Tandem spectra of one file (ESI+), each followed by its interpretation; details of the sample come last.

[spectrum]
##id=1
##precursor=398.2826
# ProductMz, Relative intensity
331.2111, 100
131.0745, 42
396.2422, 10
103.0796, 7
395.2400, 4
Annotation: Tentative formulas, best first: C21H40N3O2S+ (score 0.11, explains 54%). Retention time: 272 s.

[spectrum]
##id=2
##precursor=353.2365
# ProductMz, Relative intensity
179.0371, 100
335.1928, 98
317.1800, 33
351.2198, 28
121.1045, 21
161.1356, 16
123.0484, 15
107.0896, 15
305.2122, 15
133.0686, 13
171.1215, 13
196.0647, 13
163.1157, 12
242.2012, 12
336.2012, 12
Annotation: Best ion formula, uncertain: C20H33O5+. A better scan would help confirm this. Retention time: 318 s.

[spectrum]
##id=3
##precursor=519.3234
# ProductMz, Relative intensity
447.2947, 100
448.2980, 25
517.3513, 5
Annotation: Tentative formulas, best first: C32H43N2O4+ (score 0.09, explains 89%). Retention time: 313 s.

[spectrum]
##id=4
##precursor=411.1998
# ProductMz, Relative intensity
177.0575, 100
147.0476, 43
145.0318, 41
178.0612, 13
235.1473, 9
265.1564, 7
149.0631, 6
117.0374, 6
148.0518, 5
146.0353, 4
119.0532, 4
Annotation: Tentative formulas, best first: C17H35N2O5S2+ (score 0.15, explains 92%). Retention time: 259 s.

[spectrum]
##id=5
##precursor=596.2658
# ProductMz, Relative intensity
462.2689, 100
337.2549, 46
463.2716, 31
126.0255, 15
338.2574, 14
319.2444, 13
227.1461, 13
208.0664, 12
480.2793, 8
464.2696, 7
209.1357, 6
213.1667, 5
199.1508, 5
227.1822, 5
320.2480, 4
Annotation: Tentatively 3-Sulfocholyltaurine, CC(CCC(=O)NCCS(=O)(=O)O)C1CCC2C3C(O)CC4CC(OS(=O)(=O)O)CCC4(C)C3CC(O)C12C or a related isomer (C26H45NO10S2, [M+H]+). Likely class: Steroids and steroid derivatives. (p = 0.53). Retention time: 254 s.
Fragment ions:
  208.0664 C7H14NO4S+
Candidates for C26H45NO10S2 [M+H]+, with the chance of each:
  40% 3-Sulfocholyltaurine, CC(CCC(=O)NCCS(=O)(=O)O)C1CCC2C3C(O)CC4CC(OS(=O)(=O)O)CCC4(C)C3CC(O)C12C
  13% CC(CCC(=O)NCCS(=O)(=O)O)C1CCC2C3C(OS(=O)(=O)O)CC4CC(O)CCC4(C)C3CC(O)C12C
  6% CC(CCC(=O)NCCS(=O)(=O)O)C1CCC2C3C(OS(=O)(=O)O)C(O)C4CC(O)CCC4(C)C3CCC12C
  41% none of these

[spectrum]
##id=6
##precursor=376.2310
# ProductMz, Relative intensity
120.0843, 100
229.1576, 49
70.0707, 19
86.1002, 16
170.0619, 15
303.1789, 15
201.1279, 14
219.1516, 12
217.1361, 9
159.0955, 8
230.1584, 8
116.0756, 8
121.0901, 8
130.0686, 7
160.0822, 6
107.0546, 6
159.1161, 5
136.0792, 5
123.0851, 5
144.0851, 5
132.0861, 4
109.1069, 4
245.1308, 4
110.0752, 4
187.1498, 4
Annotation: Best ion formula, uncertain: C22H34NO2S+. (p = 0.62). Retention time: 235 s.
Fragment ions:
  107.0546 C4H11OS+
  120.0843 C5H14NS+
  130.0686 C6H12NS+
  132.0861 C6H14NS+
  136.0792 C5H14NOS+
  144.0851 C7H14NS+
  170.0619 C11H8NO+
  187.1498 C14H19+
  201.1279 C14H17O+
  303.1789 C19H27OS+ loss of C3H7NO

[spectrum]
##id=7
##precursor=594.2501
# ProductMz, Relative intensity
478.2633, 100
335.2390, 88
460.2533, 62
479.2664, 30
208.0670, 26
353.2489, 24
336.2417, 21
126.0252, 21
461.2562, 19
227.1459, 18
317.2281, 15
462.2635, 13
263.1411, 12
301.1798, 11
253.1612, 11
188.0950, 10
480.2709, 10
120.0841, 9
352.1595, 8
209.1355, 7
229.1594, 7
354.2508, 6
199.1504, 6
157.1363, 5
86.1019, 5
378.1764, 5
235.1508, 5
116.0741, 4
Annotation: C26H44NO10S2+; most likely C26H43NO10S2 as [M+H]+. No structure assigned. Likely class: Steroids and steroid derivatives. (p = 0.83). Retention time: 250 s.
Fragment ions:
  120.0841 C5H14NS+
  199.1504 C15H19+
  208.0670 C7H14NO4S+
  229.1594 C16H21O+
  301.1798 C19H25O3+
  317.2281 C24H29+
  335.2390 C24H31O+
  353.2489 C24H33O2+
  460.2533 C22H38NO9+

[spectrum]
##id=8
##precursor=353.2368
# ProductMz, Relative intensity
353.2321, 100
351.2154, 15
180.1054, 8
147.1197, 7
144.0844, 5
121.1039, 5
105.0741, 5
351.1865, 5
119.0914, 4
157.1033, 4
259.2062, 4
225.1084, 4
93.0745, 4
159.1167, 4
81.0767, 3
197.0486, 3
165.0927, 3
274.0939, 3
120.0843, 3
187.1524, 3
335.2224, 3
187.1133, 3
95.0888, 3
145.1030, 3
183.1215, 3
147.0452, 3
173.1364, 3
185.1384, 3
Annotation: Composition C20H33O5+; not identified further. A better scan would help confirm this. Retention time: 287 s.

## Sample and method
Sample origin: Mus musculus
MS platform: impact
Material: feces
Health: healthy
Method: LC-MS C18 positive ESI, maXis Impact
Time: day 64 post-infection
Infection phase: post
Latitude and longitude as deposited: 32.84 N, 117.26 W
Treatment: uninfected control
Extract: 50% methanol
Repository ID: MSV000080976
